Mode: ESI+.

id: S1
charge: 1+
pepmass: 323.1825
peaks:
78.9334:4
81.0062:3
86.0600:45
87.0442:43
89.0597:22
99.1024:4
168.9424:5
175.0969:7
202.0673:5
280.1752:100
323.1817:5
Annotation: Tentative formulas, best first: C14H31N2O2S2+ 0.17; C13H27N2O7+ 0.14. Fragments with one fitting formula: 89.0597 C4H9O2+, 87.0442 C4H7O2+, 86.0600 C4H8NO+. Often a marker: 89.0597 (polyethylene glycol unit); isomers are possible. Observed at 1.4 min.

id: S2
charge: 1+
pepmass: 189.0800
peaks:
76.0221:4 (C2H6NS+ loss of C4H7N3O)
87.0447:3
114.0665:4 (C4H8N3O+ loss of C2H5NS)
119.0275:100 (C3H7N2OS+ loss of C3H6N2)
137.9870:2
144.0473:3
146.0382:55 (C4H8N3OS+ loss of C2H5N)
165.9815:4
185.1050:2
189.0805:81 (precursor)
Annotation: Likely formula C6H12N4OS ([M+H]+, ion C6H13N4OS+). Observed at 1.3 min.
Chance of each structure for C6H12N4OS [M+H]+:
  0.14 CN(C)c1nsc(OCCN)n1 (in silico)
  0.86 something else

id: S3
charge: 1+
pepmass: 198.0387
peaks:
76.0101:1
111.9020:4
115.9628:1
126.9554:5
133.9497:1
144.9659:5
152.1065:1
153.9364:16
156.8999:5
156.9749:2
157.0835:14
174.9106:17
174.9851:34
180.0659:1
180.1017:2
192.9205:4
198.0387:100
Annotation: Reads as inorganic or metal-containing ion. Observed at 0.7 min.

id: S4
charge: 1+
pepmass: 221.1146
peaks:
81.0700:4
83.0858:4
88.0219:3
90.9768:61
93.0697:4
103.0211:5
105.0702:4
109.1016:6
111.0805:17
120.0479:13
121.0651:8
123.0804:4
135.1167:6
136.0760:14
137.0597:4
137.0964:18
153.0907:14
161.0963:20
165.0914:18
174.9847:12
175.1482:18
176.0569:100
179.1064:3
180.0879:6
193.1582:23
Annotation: Precursor loses C2H7N to 176.0569. Fragments with one fitting formula: 137.0964 C9H13O+, 135.1167 C10H15+, 109.1016 C8H13+. Observed at 0.7 min.

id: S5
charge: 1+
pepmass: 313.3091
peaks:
77.0118:5
81.0701:8 (C6H9+)
85.1014:14 (C6H13+)
89.0598:15
95.0850:6 (C7H11+)
103.0755:11 (C5H11O2+)
105.0700:7
111.9095:7
123.1175:10 (C9H15+ loss of C11H26O2)
149.1325:7 (C11H17+ loss of C9H24O2)
232.8603:8
257.2477:100 (C16H33O2+ loss of C4H8)
Annotation: Likely formula C20H40O2 ([M+H]+, ion C20H41O2+). Observed at 0.2 min.
Chance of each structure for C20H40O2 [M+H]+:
  0.06 Butyl palmitate, CCCCCCCCCCCCCCCC(=O)OCCCC
  0.05 Isobutyl palmitate, CCCCCCCCCCCCCCCC(=O)OCC(C)C
  0.89 something else

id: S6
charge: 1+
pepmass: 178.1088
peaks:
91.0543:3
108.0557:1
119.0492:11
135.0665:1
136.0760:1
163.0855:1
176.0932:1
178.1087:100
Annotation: Likely formula C8H11N5 ([M+H]+, ion C8H12N5+). Observed at 0.6 min.

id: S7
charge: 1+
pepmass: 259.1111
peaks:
84.0445:26 (C4H6NO+ loss of C7H13NO2S)
107.0492:14 (C7H7O+ loss of C4H12N2O2S)
120.0808:100 (C8H10N+ loss of C3H9NO3S)
125.0711:58 (C6H9N2O+ loss of C5H10O2S)
125.1024:4
186.0913:15
189.1272:6
203.1183:19
217.9579:4
231.1127:47
259.1147:33
Annotation: Ion formula probably C11H19N2O3S+. Observed at 1.4 min.

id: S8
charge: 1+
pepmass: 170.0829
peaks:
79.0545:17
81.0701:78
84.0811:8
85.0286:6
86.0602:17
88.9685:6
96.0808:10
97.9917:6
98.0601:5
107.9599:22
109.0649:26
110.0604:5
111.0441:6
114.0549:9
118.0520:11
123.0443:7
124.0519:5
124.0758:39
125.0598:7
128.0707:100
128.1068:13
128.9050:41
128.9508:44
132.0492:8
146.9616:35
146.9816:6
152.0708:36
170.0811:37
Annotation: Fragments with one fitting formula: 152.0708 C8H10NO2+, 123.0443 C7H7O2+, 114.0549 C5H8NO2+, 96.0808 C6H10N+, 86.0602 C4H8NO+, 85.0286 C4H5O2+, 84.0811 C5H10N+, 81.0701 C6H9+, 79.0545 C6H7+. Observed at 0.6 min.

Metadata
Species: Amycolatopsis
Acquired on: Q-Exactive
Study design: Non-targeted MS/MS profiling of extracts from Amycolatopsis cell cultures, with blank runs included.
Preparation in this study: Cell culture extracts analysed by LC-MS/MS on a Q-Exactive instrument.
This injection: method: Q-Exactive LC-MS/MS; material: cell culture extract
Data set: Amycolatopsis Extracts
